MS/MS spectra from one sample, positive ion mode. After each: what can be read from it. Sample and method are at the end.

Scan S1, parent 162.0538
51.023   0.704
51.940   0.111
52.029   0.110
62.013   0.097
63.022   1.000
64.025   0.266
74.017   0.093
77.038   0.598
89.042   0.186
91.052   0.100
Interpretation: Tentative composition C9H8NO2+. This ion alone may not settle the call. tR 57 s.

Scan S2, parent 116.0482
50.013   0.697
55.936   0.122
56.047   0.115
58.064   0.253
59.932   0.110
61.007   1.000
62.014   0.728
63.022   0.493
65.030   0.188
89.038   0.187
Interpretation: Mass differences fit HCN to 89.038. Tentative composition C8H6N+. Possibly formed in the source. tR 65 s.

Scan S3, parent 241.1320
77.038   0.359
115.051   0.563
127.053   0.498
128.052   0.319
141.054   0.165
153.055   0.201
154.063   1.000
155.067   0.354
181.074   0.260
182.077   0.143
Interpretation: Fragments: 181.074 C12H9N2+, 127.053 C10H7+, 77.038 C6H5+. Ion C15H17N2O+, likely [M+H]+ of C15H16N2O; structure open. Much of the strong signal is not assigned to this ion. tR 72 s.

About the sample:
Organism or sample type: Antarctic bacteria
Mass spectrometer: Agilent QTOF
Sample metadata: medium: ISP2
Study: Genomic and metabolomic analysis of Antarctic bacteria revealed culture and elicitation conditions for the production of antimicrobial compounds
